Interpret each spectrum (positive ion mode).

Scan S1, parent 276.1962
[163.070, 49]
[171.091, 31]
[177.128, 81] (C12H17O+ (loss of C5H9NO))
[218.093, 233]
[220.156, 103]
[233.173, 99]
[234.148, 999] (C14H20NO2+ (loss of C3H6))
[234.997, 55]
[259.078, 21]
Annotation?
Best ion formula, uncertain: C17H26NO2+. This scan alone may not settle the call. Observed at 123 s.

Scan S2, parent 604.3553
[99.044, 253] (C5H7O2+)
[111.044, 189] (C6H7O2+)
[117.091, 32]
[125.060, 75] (C7H9O2+)
[129.055, 55] (C6H9O3+)
[131.071, 113] (C6H11O3+)
[133.086, 999] (C6H13O3+)
[137.060, 40] (C8H9O2+)
[151.097, 64] (C6H15O4+)
[155.071, 298] (C8H11O3+)
[173.081, 133] (C8H13O4+)
[175.097, 86] (C8H15O4+)
[177.113, 320] (C8H17O4+)
[195.124, 73] (C8H19O5+)
[199.097, 92] (C10H15O4+)
[217.108, 81] (C10H17O5+)
[221.139, 54] (C10H21O5+)
[239.150, 56] (C10H23O6+)
[243.123, 88] (C12H19O5+)
[261.134, 124] (C12H21O6+)
[283.176, 41] (C12H27O7+)
[287.150, 94] (C14H23O6+)
[305.160, 150] (C14H25O7+)
[331.176, 56] (C16H27O7+)
[349.187, 70]
[393.214, 34]
[543.302, 47] (C24H47O13+ (loss of C2H7NO))
[587.329, 300] (C26H51O14+ (loss of NH3))
Best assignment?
Ion C26H54NO14+, likely [M+NH4]+ of C26H50O14; structure open. Observed at 136 s.

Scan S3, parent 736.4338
[99.044, 195] (C5H7O2+)
[111.044, 151] (C6H7O2+)
[113.060, 29]
[117.091, 43] (C6H13O2+)
[125.060, 74] (C7H9O2+)
[129.055, 63] (C6H9O3+)
[131.071, 95] (C6H11O3+)
[133.086, 999] (C6H13O3+)
[137.060, 41] (C8H9O2+)
[151.097, 29]
[155.071, 232] (C8H11O3+)
[173.081, 91] (C8H13O4+)
[175.097, 75] (C8H15O4+)
[177.113, 314] (C8H17O4+)
[195.123, 39]
[199.097, 61] (C10H15O4+)
[217.108, 54] (C10H17O5+)
[221.139, 58] (C10H21O5+)
[239.150, 43] (C10H23O6+)
[243.123, 51] (C12H19O5+)
[261.134, 60] (C12H21O6+)
[283.176, 34]
[287.150, 61] (C14H23O6+)
[305.160, 59] (C14H25O7+)
[331.177, 39]
[349.186, 33]
[375.202, 26]
[719.406, 61] (C32H63O17+ (loss of NH3))
Annotation?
Best ion formula, uncertain: C32H66NO17+. Observed at 137 s.

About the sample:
Species: Homo sapiens
Acquired on: LTQ Orbitrap Velos
Sample: material: cells; treatment: SARS-CoV-2 infection (USA-WA1/2020); strain: HEK293T-ACE2
Data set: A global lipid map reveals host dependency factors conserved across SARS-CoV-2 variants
